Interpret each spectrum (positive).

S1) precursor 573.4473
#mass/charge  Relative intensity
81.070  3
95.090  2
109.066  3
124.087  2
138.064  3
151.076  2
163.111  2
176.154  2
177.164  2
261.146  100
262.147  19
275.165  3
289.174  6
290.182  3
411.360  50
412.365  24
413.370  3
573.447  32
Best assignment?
Tentative composition C36H61O5+. This scan alone may not settle the call. Elutes at 553 s.

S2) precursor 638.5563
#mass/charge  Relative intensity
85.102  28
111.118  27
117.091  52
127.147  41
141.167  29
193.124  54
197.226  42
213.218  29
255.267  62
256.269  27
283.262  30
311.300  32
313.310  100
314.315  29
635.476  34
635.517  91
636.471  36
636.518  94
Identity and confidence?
The ion is C35H76NO8+. This scan alone may not settle the call. Elutes at 540 s.

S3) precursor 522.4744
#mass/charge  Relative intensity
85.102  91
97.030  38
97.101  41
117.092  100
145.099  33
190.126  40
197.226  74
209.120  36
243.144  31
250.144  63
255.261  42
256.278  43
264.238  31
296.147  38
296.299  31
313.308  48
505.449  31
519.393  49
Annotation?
Precursor loses NH3 to 505.449. Fragments with one fitting formula: 117.092 C6H13O2+, 97.101 C7H13+. Elutes at 518 s.

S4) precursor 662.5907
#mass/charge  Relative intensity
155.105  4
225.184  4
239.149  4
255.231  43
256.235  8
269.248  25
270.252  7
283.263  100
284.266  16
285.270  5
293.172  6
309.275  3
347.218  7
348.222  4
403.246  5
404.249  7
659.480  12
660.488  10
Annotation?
[M+NH4]+ of C38H76O7; a weak lead is CCCCCCCCCCCCCCCC(=O)OCCOCCOCCOCCOCCOCCCCCCCCCCCC or something close to it. Estimated probability 0.51. Elutes at 550 s.
Assigned peaks: 283.263 = C18H35O2+; 269.248 = C17H33O2+; 255.231 = C16H31O2+; 225.184 = C14H25O2+

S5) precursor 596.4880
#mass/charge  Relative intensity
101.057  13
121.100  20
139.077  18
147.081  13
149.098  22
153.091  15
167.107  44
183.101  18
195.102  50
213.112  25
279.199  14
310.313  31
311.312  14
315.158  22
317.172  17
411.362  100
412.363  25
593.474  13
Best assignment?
The ion is C35H66NO6+. This scan alone may not settle the call. Elutes at 542 s.

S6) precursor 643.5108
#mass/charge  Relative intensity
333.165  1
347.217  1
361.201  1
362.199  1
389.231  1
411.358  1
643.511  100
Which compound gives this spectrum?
The ion is C35H72NaO8+. Another ion of the same compound would help confirm this. Elutes at 539 s.

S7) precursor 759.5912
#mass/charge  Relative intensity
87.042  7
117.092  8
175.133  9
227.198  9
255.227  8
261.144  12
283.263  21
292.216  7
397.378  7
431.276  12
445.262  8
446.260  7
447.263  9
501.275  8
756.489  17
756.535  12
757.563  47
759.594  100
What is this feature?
Fragments with one fitting formula: 117.092 C6H13O2+. Elutes at 563 s.

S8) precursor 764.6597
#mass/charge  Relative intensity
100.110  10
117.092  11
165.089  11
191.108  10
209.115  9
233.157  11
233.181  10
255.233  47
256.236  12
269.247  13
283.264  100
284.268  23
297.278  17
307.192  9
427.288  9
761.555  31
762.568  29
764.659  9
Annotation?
Fragments with one fitting formula: 117.092 C6H13O2+. Elutes at 566 s.

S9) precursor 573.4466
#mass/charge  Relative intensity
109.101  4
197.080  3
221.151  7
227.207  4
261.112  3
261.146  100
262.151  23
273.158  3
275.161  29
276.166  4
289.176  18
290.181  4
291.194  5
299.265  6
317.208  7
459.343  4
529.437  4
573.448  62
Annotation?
Candidate ion formulas, none certain: C31H61N2O7+, score 0.21. Elutes at 556 s.

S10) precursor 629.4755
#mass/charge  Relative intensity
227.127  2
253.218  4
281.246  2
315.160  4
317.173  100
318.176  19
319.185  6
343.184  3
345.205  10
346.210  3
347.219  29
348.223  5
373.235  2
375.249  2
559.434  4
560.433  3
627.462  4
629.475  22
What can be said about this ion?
Tentative composition C37H66NaO6+. Another ion of the same compound would help confirm this. Estimated probability 0.69. Elutes at 565 s.
Assigned peaks: 629.475 = C37H66NaO6+ (precursor); 347.219 = C19H32NaO4+

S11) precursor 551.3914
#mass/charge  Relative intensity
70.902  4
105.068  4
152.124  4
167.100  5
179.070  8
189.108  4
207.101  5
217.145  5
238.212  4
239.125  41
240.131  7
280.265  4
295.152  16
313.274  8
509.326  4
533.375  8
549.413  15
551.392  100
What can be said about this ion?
Tentative composition C30H56NaO7+. Elutes at 510 s.
Assigned peaks: 551.392 = C30H56NaO7+ (precursor); 313.274 = C19H37O3+; 295.152 = C14H24NaO5+; 239.125 = C11H20NaO4+; 217.145 = C11H21O4+; 207.101 = C12H15O3+; 179.070 = C10H11O3+

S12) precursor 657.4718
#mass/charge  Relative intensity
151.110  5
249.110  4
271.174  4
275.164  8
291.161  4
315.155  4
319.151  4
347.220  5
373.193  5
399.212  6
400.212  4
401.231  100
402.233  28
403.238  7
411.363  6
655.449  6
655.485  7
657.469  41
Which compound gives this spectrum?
Likely formula C38H66O7 ([M+Na]+, ion C38H66NaO7+). This scan alone may not settle the call. Estimated probability 0.87. Elutes at 535 s.
Assigned peaks: 657.469 = C38H66NaO7+ (precursor); 411.363 = C29H47O+; 401.231 = C22H34NaO5+; 399.212 = C22H32NaO5+; 275.164 = C17H23O3+; 151.110 = C8H16NaO+

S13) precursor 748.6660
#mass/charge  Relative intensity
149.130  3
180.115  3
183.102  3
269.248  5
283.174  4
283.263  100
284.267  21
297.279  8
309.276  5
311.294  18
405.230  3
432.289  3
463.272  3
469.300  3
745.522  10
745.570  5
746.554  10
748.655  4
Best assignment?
Candidate ion formulas, none certain: C43H90NO8+, score 0.39. Elutes at 569 s.

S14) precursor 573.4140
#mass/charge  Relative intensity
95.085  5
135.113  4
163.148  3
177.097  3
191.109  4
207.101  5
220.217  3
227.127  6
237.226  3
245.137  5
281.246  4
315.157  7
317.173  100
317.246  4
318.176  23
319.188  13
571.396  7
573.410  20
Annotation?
Likely formula C33H58O6 ([M+Na]+, ion C33H58NaO6+). Estimated probability 0.84. Elutes at 518 s.
Assigned peaks: 573.410 = C33H58NaO6+ (precursor); 319.188 = C17H28NaO4+; 317.246 = C19H34NaO2+; 317.173 = C17H26NaO4+; 281.246 = C16H34NaO2+; 207.101 = C12H15O3+; 95.085 = C7H11+

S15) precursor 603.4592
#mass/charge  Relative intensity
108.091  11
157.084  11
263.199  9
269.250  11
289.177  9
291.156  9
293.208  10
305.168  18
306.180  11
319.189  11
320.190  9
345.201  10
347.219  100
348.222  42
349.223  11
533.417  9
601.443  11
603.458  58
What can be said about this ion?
Tentative composition C35H64NaO6+. Estimated probability 0.56. Elutes at 565 s.
Assigned peaks: 603.458 = C35H64NaO6+ (precursor); 347.219 = C19H32NaO4+; 293.208 = C16H30NaO3+; 291.156 = C15H24NaO4+; 289.177 = C16H26NaO3+; 157.084 = C6H14NaO3+

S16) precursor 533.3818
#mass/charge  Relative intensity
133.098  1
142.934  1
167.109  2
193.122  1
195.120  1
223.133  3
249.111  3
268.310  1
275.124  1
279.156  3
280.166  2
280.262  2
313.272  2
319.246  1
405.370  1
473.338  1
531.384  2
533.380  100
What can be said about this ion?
Tentative composition C30H54NaO6+. Another ion of the same compound would help confirm this. Elutes at 508 s.

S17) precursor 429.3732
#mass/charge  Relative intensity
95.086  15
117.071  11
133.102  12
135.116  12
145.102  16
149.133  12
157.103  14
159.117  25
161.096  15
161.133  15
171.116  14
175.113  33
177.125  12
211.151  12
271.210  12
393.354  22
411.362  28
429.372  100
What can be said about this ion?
Likely formula C29H48O2 ([M+H]+, ion C29H49O2+). Class: Steroids and steroid derivatives. Estimated probability 0.83. Elutes at 512 s.
Structure candidates for C29H48O2 [M+H]+, most likely first: CCC(CCC(C)C1CCC2C3C(=O)C=C4CC(O)CCC4(C)C3CCC12C)C(C)C: 0.45; Stigmastane-3,6-dione, CCC(CCC(C)C1CCC2C3CC(=O)C4CC(=O)CCC4(C)C3CCC12C)C(C)C: 0.08; CCC(CCC(C)C1CCC2C3C(C=O)=C4CC(O)CCC4(C)C3CCC12C)C(C)C: 0.05; other: 0.42
Assigned peaks: 429.372 = C29H49O2+ (precursor); 411.362 = C29H47O+; 393.354 = C29H45+; 175.113 = C12H15O+; 161.133 = C12H17+; 161.096 = C11H13O+; 159.117 = C12H15+; 149.133 = C11H17+; 145.102 = C11H13+; 135.116 = C10H15+; 133.102 = C10H13+; 95.086 = C7H11+

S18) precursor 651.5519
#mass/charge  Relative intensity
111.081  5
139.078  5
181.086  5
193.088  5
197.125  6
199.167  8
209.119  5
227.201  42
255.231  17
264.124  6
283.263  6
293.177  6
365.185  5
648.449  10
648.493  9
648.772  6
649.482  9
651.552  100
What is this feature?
Fragments with one fitting formula: 111.081 C7H11O+. Elutes at 558 s.

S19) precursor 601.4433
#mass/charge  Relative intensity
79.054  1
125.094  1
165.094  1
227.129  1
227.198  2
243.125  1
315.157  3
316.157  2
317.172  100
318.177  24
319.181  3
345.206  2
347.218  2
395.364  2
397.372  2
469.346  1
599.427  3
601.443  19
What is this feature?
Tentative composition C37H61O6+. This scan alone may not settle the call. Elutes at 539 s.

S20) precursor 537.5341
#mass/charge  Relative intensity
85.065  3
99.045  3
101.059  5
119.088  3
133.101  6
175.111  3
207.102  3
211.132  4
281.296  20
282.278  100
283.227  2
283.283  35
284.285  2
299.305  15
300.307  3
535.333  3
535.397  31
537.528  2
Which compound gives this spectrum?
Tentative composition C34H69N2O2+. This scan alone may not settle the call. Estimated probability 0.72. Elutes at 523 s.
Structure candidates for C34H68N2O2 [M+H]+, most likely first: N-[2-(hexadecanoylamino)ethyl]hexadecanamide, CCCCCCCCCCCCCCCC(=O)NCCNC(=O)CCCCCCCCCCCCCCC: 0.25; 2-hexyl-N-[2-(2-hexyldecanoylamino)ethyl]decanamide, CCCCCCCCC(CCCCCC)C(=O)NCCNC(=O)C(CCCCCC)CCCCCCCC: 0.03; other: 0.72
Assigned peaks: 299.305 = C18H39N2O+; 282.278 = C18H36NO+; 281.296 = C18H37N2+; 133.101 = C10H13+; 101.059 = C5H9O2+

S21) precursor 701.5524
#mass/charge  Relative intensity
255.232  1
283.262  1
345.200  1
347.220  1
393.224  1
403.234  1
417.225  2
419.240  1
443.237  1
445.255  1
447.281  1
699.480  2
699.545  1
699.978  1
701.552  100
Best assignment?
Tentative composition C38H78NaO9+. Another ion of the same compound would help confirm this. Elutes at 549 s.

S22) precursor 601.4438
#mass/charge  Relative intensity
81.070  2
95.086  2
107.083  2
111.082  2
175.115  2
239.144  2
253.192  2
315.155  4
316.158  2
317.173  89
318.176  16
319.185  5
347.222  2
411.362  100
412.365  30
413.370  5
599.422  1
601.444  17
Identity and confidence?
Tentative composition C37H61O6+. This scan alone may not settle the call. Elutes at 545 s.

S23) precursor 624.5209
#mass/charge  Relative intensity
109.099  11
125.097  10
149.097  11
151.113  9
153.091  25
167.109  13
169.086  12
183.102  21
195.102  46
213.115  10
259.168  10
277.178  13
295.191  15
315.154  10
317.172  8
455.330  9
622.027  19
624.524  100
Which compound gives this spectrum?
Tentative composition C37H70NO6+. This scan alone may not settle the call. Estimated probability 0.72. Elutes at 563 s.
Assigned peaks: 624.524 = C37H70NO6+ (precursor); 295.191 = C17H27O4+; 277.178 = C17H25O3+; 259.168 = C17H23O2+; 213.115 = C14H15NO+•; 195.102 = C11H15O3+; 183.102 = C10H15O3+; 169.086 = C9H13O3+; 153.091 = C9H13O2+; 149.097 = C10H13O+

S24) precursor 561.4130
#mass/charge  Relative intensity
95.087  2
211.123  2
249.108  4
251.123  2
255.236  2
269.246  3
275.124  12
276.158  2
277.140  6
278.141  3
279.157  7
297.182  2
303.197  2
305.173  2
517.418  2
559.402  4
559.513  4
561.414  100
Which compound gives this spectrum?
Tentative composition C32H58NaO6+. Another ion of the same compound would help confirm this. Elutes at 532 s.

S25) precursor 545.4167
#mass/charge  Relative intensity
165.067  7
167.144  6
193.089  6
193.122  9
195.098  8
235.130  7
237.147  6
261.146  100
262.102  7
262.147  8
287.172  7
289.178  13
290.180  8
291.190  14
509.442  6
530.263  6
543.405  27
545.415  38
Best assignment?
Tentative composition C32H58NaO5+. This scan alone may not settle the call. Estimated probability 0.78. Elutes at 529 s.
Assigned peaks: 545.415 = C32H58NaO5+ (precursor); 261.146 = C14H22NaO3+; 237.147 = C12H22NaO3+; 235.130 = C12H20NaO3+; 193.122 = C12H17O2+; 167.144 = C11H19O+

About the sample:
Sample origin: Homo sapiens
Mass spectrometer: maXis
Study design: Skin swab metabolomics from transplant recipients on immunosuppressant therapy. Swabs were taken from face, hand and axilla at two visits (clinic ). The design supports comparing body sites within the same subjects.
Clinical group: transplant recipients, chronic illness
Method: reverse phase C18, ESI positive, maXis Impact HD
Side: Left
Material: face skin swab
Extract: methanol 100%
Treatment: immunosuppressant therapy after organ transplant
Time: clinic visit
Data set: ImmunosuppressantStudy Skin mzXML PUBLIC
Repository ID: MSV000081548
